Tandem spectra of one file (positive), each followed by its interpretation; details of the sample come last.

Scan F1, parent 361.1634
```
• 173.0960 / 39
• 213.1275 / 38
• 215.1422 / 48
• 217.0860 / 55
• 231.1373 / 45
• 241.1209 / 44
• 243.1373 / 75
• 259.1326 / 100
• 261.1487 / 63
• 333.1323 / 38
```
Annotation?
Ion C20H25O6+, likely [M+H]+ of C20H24O6; structure open. (p = 0.84). Retention 535 s.
Peaks: m/z 173.0960 C12H13O+; m/z 213.1275 C15H17O+; m/z 215.1422 C15H19O+; m/z 217.0860 C13H13O3+; m/z 231.1373 C15H19O2+; m/z 241.1209 C16H17O2+; m/z 243.1373 C16H19O2+; m/z 259.1326 C16H19O3+; m/z 261.1487 C16H21O3+; m/z 333.1323 C18H21O6+ (loss of C2H4)

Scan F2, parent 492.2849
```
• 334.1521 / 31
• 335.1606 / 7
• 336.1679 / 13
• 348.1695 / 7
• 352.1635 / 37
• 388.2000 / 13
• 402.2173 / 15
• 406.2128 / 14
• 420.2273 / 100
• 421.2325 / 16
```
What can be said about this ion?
Ion C29H38N3O4+, likely [M+H]+ of C29H37N3O4; structure open. This scan alone may not settle the call. (p = 0.85). Retention 537 s.
Peaks: m/z 348.1695 C21H22N3O2+; m/z 352.1635 C20H22N3O3+; m/z 388.2000 C24H26N3O2+; m/z 402.2173 C25H28N3O2+ (loss of C4H10O2); m/z 406.2128 C24H28N3O3+ (loss of C5H10O); m/z 420.2273 C25H30N3O3+ (loss of C4H8O)

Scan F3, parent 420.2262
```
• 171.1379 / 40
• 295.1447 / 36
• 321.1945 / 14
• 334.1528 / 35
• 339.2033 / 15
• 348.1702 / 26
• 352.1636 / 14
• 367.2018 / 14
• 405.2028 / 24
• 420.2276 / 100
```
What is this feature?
Losses from the precursor: C5H8 to 352.1636. No formula scored well. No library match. Retention 539 s.

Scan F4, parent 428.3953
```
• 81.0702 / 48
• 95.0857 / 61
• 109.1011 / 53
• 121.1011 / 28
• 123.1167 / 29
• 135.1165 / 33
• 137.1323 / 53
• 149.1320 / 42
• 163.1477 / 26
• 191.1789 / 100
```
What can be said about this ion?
By mass alone: 163.1477 C12H19+, 149.1320 C11H17+, 137.1323 C10H17+, 135.1165 C10H15+, 123.1167 C9H15+, 121.1011 C9H13+, 109.1011 C8H13+, 95.0857 C7H11+, 81.0702 C6H9+. No formula scored well. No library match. Retention 540 s.

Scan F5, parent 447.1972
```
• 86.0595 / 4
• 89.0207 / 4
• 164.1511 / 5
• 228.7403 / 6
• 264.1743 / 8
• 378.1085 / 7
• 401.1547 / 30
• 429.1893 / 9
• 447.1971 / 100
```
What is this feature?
Best ion formula, uncertain: C22H32NaO8+. (p = 0.77). Retention 542 s.
Peaks: m/z 401.1547 C20H26NaO7+ (loss of C2H6O); m/z 429.1893 C22H30NaO7+ (loss of H2O); m/z 447.1971 precursor

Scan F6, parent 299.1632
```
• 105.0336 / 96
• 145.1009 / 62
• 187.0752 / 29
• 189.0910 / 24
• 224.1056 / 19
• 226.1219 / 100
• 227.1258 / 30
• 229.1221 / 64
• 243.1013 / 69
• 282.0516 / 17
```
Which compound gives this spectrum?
Ion C19H23O3+, likely [M+H]+ of C19H22O3; structure open. (p = 0.83). Retention 548 s.
Peaks: m/z 105.0336 C7H5O+; m/z 145.1009 C11H13+; m/z 187.0752 C12H11O2+; m/z 189.0910 C12H13O2+; m/z 229.1221 C15H17O2+ (loss of C4H6O); m/z 243.1013 C15H15O3+ (loss of C4H8)

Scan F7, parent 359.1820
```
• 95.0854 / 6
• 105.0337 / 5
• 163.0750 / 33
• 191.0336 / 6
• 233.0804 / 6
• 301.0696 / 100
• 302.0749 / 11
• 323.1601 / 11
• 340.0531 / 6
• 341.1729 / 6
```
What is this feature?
Best ion formula, uncertain: C19H28NaO5+. This ion alone may not settle the call. Some main peaks are unassigned, so the spectrum may be mixed. Retention 551 s.

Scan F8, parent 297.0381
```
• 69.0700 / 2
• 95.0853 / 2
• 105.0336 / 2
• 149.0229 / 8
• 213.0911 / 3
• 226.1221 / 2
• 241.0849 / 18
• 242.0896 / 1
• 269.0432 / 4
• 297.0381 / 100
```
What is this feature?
Losses from the precursor: CO to 269.0432. By mass alone: 95.0853 C7H11+, 69.0700 C5H9+. No formula scored well. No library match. Retention 555 s.

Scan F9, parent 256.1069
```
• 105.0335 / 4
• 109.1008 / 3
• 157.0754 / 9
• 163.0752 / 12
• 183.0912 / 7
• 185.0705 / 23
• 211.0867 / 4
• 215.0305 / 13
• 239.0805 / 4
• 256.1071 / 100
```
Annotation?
Ion C14H14N3O2+, likely [M+H]+ of C14H13N3O2; structure open. (p = 0.89). Retention 556 s.
Candidates for C14H13N3O2 [M+H]+, with the chance of each: 3-(1H-indol-3-ylmethylidene)-6-methylpiperazine-2,5-dione, CC1NC(=O)C(=Cc2c[nH]c3ccccc23)NC1=O: 0.31; not listed: 0.69
Peaks: m/z 105.0335 C7H5O+; m/z 157.0754 C10H9N2+ (loss of C4H5NO2); m/z 163.0752 C10H11O2+ (loss of C4H3N3); m/z 183.0912 C12H11N2+ (loss of C2H3NO2); m/z 185.0705 C11H9N2O+ (loss of C3H5NO); m/z 211.0867 C13H11N2O+ (loss of CH3NO); m/z 239.0805 C14H11N2O2+ (loss of NH3); m/z 256.1071 precursor

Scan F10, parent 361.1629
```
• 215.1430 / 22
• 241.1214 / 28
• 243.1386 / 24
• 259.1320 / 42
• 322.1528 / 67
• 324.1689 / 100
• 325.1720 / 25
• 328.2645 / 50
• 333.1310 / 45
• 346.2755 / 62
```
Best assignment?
Best ion formula, uncertain: C20H25O6+. Some main peaks are unassigned, so the spectrum may be mixed. Retention 556 s.

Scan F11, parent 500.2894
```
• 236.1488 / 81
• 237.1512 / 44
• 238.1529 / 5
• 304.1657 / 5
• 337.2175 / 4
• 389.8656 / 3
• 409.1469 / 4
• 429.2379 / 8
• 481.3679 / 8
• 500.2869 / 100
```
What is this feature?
Ion C29H39N3NaO3+, likely [M+Na]+ of C29H39N3O3; structure open. This ion alone may not settle the call. (p = 0.83). Retention 558 s.
Peaks: m/z 237.1512 C17H19N+•; m/z 337.2175 C23H29O2+; m/z 500.2869 precursor

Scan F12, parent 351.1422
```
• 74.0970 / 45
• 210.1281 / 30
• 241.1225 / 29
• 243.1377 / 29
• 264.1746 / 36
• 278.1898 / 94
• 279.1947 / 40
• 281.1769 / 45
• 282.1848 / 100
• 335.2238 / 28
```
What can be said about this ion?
By mass alone: 74.0970 C4H12N+. No formula scored well. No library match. Retention 560 s.

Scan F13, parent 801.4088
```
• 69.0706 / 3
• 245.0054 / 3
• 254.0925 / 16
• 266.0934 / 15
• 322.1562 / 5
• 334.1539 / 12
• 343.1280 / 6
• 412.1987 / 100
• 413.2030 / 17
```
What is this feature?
Best ion formula, uncertain: C48H54N6NaO4+. This ion alone may not settle the call. (p = 0.51). Retention 577 s.

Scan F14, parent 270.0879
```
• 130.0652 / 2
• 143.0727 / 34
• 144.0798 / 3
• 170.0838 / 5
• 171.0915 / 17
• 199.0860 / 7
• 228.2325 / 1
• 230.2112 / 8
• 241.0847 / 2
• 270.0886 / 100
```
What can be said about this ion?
By mass alone: 171.0915 C11H11N2+, 144.0798 C10H10N+, 130.0652 C9H8N+. Candidate ion formulas, none certain: C14H12N3O3+, score 0.19. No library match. Retention 581 s.

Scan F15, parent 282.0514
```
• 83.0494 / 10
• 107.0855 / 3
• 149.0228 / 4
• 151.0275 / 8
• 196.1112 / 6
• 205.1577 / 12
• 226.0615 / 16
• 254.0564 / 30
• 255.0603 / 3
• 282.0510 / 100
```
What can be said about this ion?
Losses from the precursor: CO to 254.0564. By mass alone: 107.0855 C8H11+, 83.0494 C5H7O+. No formula scored well. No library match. Retention 586 s.

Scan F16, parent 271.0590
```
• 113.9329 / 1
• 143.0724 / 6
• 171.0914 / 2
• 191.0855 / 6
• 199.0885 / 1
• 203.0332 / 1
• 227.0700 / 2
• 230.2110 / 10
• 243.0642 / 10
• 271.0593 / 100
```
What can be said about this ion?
Losses from the precursor: CO to 243.0642, CO2 to 227.0700. No formula scored well. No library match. Retention 586 s.

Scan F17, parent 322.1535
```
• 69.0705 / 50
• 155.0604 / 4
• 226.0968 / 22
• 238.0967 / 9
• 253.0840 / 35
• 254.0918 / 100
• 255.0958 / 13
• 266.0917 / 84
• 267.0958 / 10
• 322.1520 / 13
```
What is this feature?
[M+H]+ of C19H19N3O2; best candidate, uncertain: C=CC(C)(C)c1[nH]c2ccccc2c1C=c1nc(O)c(=C)[nH]c1=O. (p = 0.69). Retention 590 s.
Candidates for C19H19N3O2 [M+H]+, with the chance of each: C=CC(C)(C)c1[nH]c2ccccc2c1C=c1nc(O)c(=C)[nH]c1=O: 0.69; not listed: 0.31
Peaks: m/z 69.0705 C5H9+; m/z 155.0604 C10H7N2+; m/z 226.0968 C13H12N3O+ (loss of C6H8O); m/z 238.0967 C14H12N3O+ (loss of C5H8O); m/z 253.0840 C14H11N3O2+•; m/z 254.0918 C14H12N3O2+ (loss of C5H8); m/z 266.0917 C15H12N3O2+ (loss of C4H8); m/z 322.1520 precursor

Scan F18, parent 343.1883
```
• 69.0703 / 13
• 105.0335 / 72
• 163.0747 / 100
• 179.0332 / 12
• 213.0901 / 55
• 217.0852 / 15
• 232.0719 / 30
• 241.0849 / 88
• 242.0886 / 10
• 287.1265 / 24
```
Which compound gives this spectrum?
Ion C21H27O4+, likely [M+H]+ of C21H26O4; structure open. (p = 0.85). Retention 598 s.
Peaks: m/z 69.0703 C5H9+; m/z 105.0335 C7H5O+; m/z 163.0747 C10H11O2+; m/z 179.0332 C9H7O4+; m/z 213.0901 C14H13O2+; m/z 217.0852 C13H13O3+; m/z 232.0719 C13H12O4+•; m/z 241.0849 C15H13O3+; m/z 287.1265 C17H19O4+ (loss of C4H8)

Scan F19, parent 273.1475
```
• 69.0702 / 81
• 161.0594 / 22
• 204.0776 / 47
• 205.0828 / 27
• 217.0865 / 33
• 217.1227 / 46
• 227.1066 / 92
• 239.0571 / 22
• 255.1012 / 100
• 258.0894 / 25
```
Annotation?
Best ion formula, uncertain: C17H21O3+. (p = 0.79). Retention 599 s.
Peaks: m/z 69.0702 C5H9+; m/z 161.0594 C10H9O2+; m/z 204.0776 C12H12O3+•; m/z 217.0865 C13H13O3+ (loss of C4H8); m/z 217.1227 C14H17O2+ (loss of C3H4O); m/z 227.1066 C15H15O2+ (loss of C2H6O)

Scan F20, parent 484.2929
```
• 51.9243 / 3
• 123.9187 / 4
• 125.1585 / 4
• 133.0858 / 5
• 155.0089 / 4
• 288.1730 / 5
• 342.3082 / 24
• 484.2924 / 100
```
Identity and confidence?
The ion is C29H39N3NaO2+. This ion alone may not settle the call. Retention 600 s.

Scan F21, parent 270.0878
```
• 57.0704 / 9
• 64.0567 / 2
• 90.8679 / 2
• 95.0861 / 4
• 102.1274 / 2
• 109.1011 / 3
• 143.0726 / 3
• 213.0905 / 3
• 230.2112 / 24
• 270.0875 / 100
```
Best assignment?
By mass alone: 109.1011 C8H13+, 95.0861 C7H11+, 57.0704 C4H9+. No formula scored well. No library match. Retention 606 s.

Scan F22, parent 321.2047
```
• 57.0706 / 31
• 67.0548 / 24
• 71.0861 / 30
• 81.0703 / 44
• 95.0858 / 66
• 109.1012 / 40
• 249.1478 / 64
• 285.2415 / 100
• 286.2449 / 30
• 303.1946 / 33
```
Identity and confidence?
The ion is C19H29O4+. (p = 1.00). Retention 625 s.
Peaks: m/z 57.0706 C4H9+; m/z 67.0548 C5H7+; m/z 71.0861 C5H11+; m/z 81.0703 C6H9+; m/z 95.0858 C7H11+; m/z 109.1012 C8H13+; m/z 249.1478 C15H21O3+ (loss of C4H8O); m/z 303.1946 C19H27O3+ (loss of H2O)

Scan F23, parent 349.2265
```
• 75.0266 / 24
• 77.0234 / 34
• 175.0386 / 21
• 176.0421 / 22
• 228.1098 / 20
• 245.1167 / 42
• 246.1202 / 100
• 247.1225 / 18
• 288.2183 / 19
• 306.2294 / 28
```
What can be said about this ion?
By mass alone: 77.0234 C2H5O3+. No formula scored well. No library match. Retention 636 s.

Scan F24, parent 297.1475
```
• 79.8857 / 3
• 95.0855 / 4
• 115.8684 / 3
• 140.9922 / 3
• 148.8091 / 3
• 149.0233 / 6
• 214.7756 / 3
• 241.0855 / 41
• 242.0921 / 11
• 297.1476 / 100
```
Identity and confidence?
Losses from the precursor: C4H8 to 241.0855. Candidate ion formulas, none certain: C19H21O3+, score 0.77. Assuming C19H21O3+: peaks explained: 241.0855 C15H13O3+, 149.0233 C8H5O3+, 95.0855 C7H11+. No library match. Retention 641 s.

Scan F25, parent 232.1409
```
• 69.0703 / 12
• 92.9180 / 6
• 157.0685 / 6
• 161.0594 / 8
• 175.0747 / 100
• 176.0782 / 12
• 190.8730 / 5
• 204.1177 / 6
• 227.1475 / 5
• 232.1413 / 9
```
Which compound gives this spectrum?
Ion C15H19O2+, likely [M+H]+ of C15H18O2; structure open. The selected precursor is its M+1 isotope peak. (p = 0.74). Retention 669 s.

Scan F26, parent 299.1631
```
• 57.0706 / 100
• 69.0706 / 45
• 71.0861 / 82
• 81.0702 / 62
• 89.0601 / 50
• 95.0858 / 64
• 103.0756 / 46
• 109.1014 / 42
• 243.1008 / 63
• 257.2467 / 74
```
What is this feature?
Best ion formula, uncertain: C19H23O3+. This spectrum alone may not be enough to confirm it. (p = 0.72). Retention 682 s.
Peaks: m/z 57.0706 C4H9+; m/z 69.0706 C5H9+; m/z 71.0861 C5H11+; m/z 81.0702 C6H9+; m/z 95.0858 C7H11+; m/z 103.0756 C5H11O2+; m/z 109.1014 C8H13+; m/z 243.1008 C15H15O3+ (loss of C4H8)

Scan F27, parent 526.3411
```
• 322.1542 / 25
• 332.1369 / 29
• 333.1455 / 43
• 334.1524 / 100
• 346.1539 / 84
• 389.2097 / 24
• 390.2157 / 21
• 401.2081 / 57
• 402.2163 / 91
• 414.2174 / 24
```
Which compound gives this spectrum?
Ion C34H44N3O2+, likely [M+H]+ of C34H43N3O2; structure open. (p = 0.98). Retention 683 s.
Candidates for C34H43N3O2 [M+H]+, with the chance of each: C=CC(C)(C)c1[nH]c2c(CC=C(C)C)cc(CC=C(C)C)c(CC=C(C)C)c2c1C=c1[nH]c(=O)c(=C)[nH]c1=O (in silico): 0.13; not listed: 0.87
Peaks: m/z 322.1542 C19H20N3O2+; m/z 333.1455 C20H19N3O2+•; m/z 346.1539 C21H20N3O2+; m/z 389.2097 C24H27N3O2+•; m/z 390.2157 C24H28N3O2+; m/z 401.2081 C25H27N3O2+•; m/z 402.2163 C25H28N3O2+; m/z 414.2174 C26H28N3O2+

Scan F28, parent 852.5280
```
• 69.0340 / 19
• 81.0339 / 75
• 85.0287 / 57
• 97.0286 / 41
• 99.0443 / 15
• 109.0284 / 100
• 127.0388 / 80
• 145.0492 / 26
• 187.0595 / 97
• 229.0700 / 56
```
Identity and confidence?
By mass alone: 99.0443 C5H7O2+, 97.0286 C5H5O2+, 85.0287 C4H5O2+, 81.0339 C5H5O+, 69.0340 C4H5O+. No formula scored well. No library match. Retention 688 s.

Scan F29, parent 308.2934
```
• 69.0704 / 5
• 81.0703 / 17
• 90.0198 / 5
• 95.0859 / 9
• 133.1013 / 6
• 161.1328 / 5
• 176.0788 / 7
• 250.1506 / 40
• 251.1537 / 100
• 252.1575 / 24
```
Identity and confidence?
Best ion formula, uncertain: C20H38NO+. Some main peaks are unassigned, so the spectrum may be mixed. Retention 690 s.

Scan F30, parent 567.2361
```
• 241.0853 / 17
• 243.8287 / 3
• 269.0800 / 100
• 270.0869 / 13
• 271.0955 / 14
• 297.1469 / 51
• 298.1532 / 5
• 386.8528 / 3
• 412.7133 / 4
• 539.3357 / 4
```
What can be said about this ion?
Ion C35H35O7+, likely [M+H]+ of C35H34O7; structure open. (p = 0.71). Retention 752 s.
Peaks: m/z 241.0853 C15H13O3+; m/z 269.0800 C16H13O4+; m/z 270.0869 C16H14O4+•; m/z 271.0955 C16H15O4+; m/z 297.1469 C19H21O3+

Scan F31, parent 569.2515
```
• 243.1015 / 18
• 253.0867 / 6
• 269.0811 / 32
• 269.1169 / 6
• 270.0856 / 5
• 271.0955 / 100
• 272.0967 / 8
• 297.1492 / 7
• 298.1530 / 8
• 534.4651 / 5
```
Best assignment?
Best ion formula, uncertain: C35H37O7+. (p = 0.53). Retention 772 s.
Peaks: m/z 243.1015 C15H15O3+; m/z 253.0867 C16H13O3+; m/z 269.0811 C16H13O4+; m/z 269.1169 C17H17O3+; m/z 271.0955 C16H15O4+; m/z 297.1492 C19H21O3+

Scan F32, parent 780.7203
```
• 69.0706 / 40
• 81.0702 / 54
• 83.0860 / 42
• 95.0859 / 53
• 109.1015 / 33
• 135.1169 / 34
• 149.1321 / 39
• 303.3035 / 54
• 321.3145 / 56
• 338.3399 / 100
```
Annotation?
By mass alone: 149.1321 C11H17+, 135.1169 C10H15+, 109.1015 C8H13+, 95.0859 C7H11+, 83.0860 C6H11+, 81.0702 C6H9+, 69.0706 C5H9+. No formula scored well. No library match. Retention 819 s.

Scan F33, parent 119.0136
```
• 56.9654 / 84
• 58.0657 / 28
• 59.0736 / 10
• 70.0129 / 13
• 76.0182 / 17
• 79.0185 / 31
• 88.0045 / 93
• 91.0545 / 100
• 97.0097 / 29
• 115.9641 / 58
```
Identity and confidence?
By mass alone: 79.0185 C5H3O+. No formula scored well. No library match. Retention 858 s.

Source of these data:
The study covers: Bacteria, Fungi
Mass spectrometer: Q Exactive Plus
Study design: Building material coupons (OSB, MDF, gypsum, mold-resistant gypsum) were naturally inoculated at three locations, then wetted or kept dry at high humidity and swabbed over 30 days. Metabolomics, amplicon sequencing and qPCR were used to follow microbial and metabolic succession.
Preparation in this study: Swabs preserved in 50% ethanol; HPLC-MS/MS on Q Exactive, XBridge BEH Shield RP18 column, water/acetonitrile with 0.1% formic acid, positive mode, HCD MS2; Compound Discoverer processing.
Material: building material coupon swab
Setting: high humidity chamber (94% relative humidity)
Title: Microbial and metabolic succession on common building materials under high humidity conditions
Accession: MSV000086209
